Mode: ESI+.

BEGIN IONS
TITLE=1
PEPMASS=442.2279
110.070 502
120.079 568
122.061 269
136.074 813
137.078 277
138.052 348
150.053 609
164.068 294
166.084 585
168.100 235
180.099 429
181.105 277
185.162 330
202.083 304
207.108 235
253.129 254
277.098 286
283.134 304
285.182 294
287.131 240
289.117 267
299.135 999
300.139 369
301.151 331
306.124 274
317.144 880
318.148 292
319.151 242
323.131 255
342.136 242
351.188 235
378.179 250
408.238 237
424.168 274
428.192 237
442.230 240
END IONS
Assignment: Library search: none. Formula: undetermined. Precursor loses H2S to 408.238. Low-mass fragments fit 122.061 C7H8NO+. tR 266 s.

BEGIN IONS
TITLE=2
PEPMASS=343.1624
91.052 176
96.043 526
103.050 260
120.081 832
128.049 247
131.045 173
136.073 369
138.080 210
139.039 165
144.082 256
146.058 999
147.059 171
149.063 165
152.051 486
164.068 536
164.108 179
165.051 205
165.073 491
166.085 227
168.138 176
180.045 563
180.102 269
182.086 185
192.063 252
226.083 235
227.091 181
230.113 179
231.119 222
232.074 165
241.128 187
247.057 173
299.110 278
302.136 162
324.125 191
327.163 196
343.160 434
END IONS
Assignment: Ion formula probably C19H23N2O4+. This scan alone may not settle the call. tR 270 s.

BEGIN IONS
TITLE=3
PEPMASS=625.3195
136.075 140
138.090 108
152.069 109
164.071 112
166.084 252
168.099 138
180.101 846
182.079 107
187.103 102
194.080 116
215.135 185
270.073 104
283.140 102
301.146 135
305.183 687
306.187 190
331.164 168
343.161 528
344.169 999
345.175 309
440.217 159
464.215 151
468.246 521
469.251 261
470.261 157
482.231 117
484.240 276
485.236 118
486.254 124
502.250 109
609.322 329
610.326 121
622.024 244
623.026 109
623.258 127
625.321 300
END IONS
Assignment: Ion formula probably C33H45N4O8+. This spectrum alone may not be enough to confirm it. tR 273 s.

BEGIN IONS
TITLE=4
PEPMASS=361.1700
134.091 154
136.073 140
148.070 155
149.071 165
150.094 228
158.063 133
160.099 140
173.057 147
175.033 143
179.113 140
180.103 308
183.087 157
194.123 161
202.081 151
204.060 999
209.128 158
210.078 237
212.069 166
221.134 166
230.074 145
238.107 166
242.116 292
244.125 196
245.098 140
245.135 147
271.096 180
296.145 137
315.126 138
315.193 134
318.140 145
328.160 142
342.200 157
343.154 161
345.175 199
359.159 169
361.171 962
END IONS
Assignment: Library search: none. Formula: undetermined. tR 274 s.

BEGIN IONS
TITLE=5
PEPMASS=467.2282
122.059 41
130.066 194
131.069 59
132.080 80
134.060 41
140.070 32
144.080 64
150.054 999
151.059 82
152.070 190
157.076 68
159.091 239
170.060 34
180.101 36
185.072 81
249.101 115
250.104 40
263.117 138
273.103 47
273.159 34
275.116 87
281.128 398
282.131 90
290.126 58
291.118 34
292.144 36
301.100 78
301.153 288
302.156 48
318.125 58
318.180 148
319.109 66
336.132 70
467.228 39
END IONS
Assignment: Fragment formulas: 301.153 C17H21N2O3+, 281.128 C17H17N2O2+, 150.054 C8H8NO2+. Ion formula probably C25H31N4O5+. tR 280 s.

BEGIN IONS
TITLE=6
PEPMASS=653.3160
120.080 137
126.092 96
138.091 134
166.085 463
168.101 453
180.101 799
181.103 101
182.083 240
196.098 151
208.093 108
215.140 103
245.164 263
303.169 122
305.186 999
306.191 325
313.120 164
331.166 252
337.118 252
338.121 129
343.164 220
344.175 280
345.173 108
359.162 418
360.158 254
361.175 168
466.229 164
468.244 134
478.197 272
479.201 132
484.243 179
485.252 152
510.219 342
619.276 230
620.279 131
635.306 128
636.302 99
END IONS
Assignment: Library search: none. Ranked ion formulas (unconfirmed): C34H45N4O9+ (score 0.10, explains 100%). Precursor loses H2O to 635.306. Low-mass fragments fit 126.092 C7H12NO+. tR 283 s.

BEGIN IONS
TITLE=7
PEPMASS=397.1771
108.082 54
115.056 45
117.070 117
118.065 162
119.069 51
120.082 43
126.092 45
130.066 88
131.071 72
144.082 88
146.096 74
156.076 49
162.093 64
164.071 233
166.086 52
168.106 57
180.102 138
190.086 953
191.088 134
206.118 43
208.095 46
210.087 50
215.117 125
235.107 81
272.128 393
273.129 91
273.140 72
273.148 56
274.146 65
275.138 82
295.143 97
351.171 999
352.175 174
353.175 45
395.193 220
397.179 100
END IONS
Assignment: Likely Benazeprilat, O=C(O)CN1C(=O)C(NC(CCc2ccccc2)C(=O)O)CCc2ccccc21 or a close isomer (C22H24N2O5, [M+H]+). Class: Carboxylic acids and derivatives. tR 287 s.
Possible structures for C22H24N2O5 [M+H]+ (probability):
- Benazeprilat, O=C(O)CN1C(=O)C(NC(CCc2ccccc2)C(=O)O)CCc2ccccc21 (0.81)
- CC1(NC(CCc2ccccc2)C(=O)O)Cc2ccccc2N(CC(=O)O)C1=O (0.06)
- CC(C(=O)O)N1C(=O)C(NC(CCc2ccccc2)C(=O)O)Cc2ccccc21 (0.04)
- other (0.09)

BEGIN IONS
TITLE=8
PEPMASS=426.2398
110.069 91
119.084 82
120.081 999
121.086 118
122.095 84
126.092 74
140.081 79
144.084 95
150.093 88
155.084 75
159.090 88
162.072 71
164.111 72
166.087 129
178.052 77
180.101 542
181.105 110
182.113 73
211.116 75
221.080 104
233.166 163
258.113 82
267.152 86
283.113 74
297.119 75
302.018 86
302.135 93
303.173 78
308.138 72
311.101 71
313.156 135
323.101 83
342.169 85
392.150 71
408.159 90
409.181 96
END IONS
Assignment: Ion formula probably C24H32N3O4+. This scan alone may not settle the call. tR 288 s.
Possible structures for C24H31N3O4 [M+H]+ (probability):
- Phe-Leu-Phe, CC(C)CC(NC(=O)C(N)Cc1ccccc1)C(=O)NC(Cc1ccccc1)C(=O)O (0.14)
- Leu-Phe-Phe, CC(C)CC(N)C(=O)NC(Cc1ccccc1)C(=O)NC(Cc1ccccc1)C(=O)O (0.10)
- Phe-Ile-Phe, CCC(C)C(NC(=O)C(N)Cc1ccccc1)C(=O)NC(Cc1ccccc1)C(=O)O (0.03)
- Phe-Phe-Leu, CC(C)CC(NC(=O)C(Cc1ccccc1)NC(=O)C(N)Cc1ccccc1)C(=O)O (0.03)
- Ile-Phe-Phe, CCC(C)C(N)C(=O)NC(Cc1ccccc1)C(=O)NC(Cc1ccccc1)C(=O)O (0.03)
- other (0.67)

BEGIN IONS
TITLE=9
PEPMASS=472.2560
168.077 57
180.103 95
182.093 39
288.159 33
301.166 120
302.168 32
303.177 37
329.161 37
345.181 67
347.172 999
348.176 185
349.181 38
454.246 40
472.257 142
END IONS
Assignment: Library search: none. Formula: undetermined. tR 289 s.

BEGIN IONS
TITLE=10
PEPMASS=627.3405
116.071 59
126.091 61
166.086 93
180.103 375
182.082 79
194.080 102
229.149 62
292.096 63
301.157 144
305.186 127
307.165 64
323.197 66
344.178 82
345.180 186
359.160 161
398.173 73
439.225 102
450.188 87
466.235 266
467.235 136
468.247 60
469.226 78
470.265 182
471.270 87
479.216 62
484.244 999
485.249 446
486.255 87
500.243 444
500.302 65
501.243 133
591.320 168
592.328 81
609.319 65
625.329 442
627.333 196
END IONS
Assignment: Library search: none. Formula: undetermined. Precursor loses 2 H2O to 591.320. Low-mass fragments fit 116.071 C5H10NO2+. tR 292 s.

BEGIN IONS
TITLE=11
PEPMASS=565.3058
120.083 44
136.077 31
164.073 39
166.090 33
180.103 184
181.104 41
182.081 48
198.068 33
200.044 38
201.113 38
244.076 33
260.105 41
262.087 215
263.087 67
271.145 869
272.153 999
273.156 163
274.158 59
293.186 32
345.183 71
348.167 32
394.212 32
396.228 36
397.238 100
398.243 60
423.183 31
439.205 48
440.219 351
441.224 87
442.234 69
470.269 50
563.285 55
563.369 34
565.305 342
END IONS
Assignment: Ion formula probably C31H41N4O6+. tR 293 s.

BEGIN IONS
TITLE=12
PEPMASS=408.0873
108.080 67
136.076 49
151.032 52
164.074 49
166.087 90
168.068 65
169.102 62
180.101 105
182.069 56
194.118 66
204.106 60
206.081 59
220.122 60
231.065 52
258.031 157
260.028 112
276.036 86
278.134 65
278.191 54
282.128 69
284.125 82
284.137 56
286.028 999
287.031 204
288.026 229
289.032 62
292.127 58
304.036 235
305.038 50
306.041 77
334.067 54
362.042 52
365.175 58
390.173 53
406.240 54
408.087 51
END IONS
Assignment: Ion formula probably C19H19ClNO7+. This scan alone may not settle the call. tR 294 s.

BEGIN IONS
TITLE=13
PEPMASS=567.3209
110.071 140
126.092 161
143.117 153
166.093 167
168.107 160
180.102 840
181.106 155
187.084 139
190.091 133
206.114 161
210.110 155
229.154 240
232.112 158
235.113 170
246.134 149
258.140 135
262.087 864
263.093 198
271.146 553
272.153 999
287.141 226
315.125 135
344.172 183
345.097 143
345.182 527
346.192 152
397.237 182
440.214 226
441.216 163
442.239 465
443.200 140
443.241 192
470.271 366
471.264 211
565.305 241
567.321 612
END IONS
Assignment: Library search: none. Formula: undetermined. Low-mass fragments fit 126.092 C7H12NO+. tR 295 s.

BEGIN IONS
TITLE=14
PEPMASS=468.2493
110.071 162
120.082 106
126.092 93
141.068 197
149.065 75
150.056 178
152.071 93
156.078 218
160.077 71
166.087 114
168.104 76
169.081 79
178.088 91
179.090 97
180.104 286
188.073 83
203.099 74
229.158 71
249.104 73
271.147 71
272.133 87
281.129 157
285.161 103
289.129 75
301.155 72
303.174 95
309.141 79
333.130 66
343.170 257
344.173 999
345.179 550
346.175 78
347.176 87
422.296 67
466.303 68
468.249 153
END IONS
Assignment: Ion formula probably C26H34N3O5+. This spectrum alone may not be enough to confirm it. tR 297 s.

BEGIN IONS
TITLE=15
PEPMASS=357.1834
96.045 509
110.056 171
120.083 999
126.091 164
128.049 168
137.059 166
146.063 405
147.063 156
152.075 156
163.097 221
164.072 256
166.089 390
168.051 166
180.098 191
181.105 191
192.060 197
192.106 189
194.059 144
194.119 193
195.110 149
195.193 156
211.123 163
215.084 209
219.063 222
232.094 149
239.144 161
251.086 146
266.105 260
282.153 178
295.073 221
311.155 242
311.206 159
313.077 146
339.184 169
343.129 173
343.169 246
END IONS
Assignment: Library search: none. Ranked ion formulas (unconfirmed): C17H29N2O4S+ (score 0.10, explains 78%). Precursor loses C2H5NO2 to 282.153, C6H10O4 to 211.123. tR 300 s.

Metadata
The study covers: Homo sapiens, Rattus norvegicus
Mass spectrometer: maXis
Preparation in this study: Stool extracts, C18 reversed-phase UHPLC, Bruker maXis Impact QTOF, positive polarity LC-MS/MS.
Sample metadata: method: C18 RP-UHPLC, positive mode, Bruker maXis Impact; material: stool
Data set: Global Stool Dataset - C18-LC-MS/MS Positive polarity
